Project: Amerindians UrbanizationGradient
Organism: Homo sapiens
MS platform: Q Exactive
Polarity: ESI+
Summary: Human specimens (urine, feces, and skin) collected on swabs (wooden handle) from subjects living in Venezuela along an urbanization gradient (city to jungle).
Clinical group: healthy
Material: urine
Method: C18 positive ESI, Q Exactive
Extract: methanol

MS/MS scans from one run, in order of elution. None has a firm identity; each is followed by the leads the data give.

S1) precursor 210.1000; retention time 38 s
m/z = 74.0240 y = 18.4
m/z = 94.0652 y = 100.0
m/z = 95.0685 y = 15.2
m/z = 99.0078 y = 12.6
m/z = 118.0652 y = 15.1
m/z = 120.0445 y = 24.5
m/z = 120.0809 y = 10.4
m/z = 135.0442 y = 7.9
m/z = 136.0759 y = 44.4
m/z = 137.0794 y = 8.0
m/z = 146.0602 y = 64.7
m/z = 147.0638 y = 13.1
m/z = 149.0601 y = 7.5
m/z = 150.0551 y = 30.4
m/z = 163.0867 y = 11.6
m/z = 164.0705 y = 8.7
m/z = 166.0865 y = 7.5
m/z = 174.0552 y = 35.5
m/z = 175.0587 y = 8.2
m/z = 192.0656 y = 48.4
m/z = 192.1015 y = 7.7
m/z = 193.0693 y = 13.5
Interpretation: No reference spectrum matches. Formula: undetermined. Low-mass fragments fit 136.0759 C8H10NO+, 120.0809 C8H10N+, 118.0652 C8H8N+, 94.0652 C6H8N+, 74.0240 C2H4NO2+. Possible markers: 136.0759 (tyrosine immonium).

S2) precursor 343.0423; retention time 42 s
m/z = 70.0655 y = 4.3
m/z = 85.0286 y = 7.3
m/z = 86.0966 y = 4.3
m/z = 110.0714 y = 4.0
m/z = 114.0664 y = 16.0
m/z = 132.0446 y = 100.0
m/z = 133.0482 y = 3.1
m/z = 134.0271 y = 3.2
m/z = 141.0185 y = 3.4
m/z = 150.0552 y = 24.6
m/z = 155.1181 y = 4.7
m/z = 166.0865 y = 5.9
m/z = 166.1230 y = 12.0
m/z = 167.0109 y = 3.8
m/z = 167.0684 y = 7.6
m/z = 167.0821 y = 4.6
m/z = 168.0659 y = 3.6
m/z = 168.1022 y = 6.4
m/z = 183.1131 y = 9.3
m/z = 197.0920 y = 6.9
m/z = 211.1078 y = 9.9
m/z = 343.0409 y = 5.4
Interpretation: Tentative composition C12H16KO9+. This ion alone may not settle the call. Much of the strong signal is not assigned to this ion.

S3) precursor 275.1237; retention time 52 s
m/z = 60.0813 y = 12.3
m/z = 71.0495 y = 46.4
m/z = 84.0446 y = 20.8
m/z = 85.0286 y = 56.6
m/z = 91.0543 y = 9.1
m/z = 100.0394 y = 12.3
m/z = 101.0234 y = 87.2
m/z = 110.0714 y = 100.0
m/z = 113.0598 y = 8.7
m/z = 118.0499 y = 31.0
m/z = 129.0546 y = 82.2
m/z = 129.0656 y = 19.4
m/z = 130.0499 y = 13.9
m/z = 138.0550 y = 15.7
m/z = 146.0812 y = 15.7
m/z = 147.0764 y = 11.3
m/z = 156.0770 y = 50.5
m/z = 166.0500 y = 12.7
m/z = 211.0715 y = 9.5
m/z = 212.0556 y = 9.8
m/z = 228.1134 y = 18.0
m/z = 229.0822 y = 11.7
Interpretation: Tentative composition C11H19N2O6+. Class: Carboxylic acids and derivatives. Confidence 0.56.
Chance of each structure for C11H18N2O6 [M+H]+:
- CCOC(=O)CCC(=O)NC(CCC(N)=O)C(=O)O (in silico) 0.11
- other 0.89

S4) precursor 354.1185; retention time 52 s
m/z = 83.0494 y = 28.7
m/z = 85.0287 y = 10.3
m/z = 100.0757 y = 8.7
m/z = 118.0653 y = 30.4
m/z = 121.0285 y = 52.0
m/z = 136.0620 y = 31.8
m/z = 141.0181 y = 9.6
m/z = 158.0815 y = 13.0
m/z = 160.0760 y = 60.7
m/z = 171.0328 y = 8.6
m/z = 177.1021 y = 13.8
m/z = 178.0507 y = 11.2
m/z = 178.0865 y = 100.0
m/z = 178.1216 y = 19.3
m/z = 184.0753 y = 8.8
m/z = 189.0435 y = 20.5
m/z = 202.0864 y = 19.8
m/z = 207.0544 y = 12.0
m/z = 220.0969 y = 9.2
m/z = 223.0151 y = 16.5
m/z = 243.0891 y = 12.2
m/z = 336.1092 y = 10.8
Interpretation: Tentative composition C16H20NO8+. Confidence 0.81.

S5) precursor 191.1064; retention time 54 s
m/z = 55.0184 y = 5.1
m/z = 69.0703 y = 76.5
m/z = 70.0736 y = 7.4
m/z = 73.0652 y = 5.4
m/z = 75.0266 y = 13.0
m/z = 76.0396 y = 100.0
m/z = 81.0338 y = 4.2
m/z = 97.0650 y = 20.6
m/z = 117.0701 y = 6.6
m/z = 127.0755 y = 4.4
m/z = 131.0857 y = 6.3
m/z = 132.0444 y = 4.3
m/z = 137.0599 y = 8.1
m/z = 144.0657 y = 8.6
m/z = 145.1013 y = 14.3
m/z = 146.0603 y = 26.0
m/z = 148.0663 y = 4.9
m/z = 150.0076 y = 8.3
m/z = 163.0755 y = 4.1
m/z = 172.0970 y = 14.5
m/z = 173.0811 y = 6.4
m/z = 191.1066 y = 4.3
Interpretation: Tentative composition C12H15O2+. Much of the strong signal is not assigned to this ion.

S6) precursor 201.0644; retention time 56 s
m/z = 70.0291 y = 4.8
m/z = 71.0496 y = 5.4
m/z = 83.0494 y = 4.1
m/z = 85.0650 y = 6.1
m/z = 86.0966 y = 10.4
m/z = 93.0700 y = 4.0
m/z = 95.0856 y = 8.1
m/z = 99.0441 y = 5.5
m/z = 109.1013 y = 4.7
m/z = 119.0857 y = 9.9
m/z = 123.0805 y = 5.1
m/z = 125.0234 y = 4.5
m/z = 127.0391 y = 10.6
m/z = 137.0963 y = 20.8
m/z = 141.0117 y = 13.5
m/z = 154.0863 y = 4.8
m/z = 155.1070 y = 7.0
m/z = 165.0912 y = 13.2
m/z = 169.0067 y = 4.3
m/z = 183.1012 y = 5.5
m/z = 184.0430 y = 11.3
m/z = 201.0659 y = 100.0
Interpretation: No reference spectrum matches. Formula: undetermined. Low-mass fragments fit 127.0391 C6H7O3+, 125.0234 C6H5O3+, 85.0650 C5H9O+, 71.0496 C4H7O+, 70.0291 C3H4NO+.

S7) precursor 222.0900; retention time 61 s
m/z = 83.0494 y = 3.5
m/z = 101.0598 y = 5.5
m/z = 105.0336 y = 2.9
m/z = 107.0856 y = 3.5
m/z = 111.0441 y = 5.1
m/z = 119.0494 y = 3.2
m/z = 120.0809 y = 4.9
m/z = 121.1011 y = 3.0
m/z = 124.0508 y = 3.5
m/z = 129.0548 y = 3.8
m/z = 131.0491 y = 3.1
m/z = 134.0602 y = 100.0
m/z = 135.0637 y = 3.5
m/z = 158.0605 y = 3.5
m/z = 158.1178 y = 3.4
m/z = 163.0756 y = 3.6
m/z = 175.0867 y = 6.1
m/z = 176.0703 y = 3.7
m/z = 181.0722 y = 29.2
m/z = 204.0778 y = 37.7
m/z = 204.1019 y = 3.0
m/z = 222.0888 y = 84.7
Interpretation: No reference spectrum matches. Candidate ion formulas, none certain: C8H17NO4P+ (69% of fragment height). Low-mass fragments fit 101.0598 C5H9O2+.

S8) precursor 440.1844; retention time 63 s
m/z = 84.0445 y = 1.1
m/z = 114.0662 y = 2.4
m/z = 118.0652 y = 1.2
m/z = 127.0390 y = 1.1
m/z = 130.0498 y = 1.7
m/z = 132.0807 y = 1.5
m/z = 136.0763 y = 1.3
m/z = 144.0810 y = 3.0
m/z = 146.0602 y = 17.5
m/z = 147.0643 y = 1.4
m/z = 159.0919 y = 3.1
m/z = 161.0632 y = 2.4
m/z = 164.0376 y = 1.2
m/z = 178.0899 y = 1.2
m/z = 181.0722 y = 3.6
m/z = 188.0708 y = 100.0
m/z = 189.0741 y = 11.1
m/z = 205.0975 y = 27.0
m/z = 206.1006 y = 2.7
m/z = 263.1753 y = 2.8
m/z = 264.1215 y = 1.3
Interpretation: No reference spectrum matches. Candidate ion formulas, none certain: C20H30N3O6S+ (93% of fragment height).
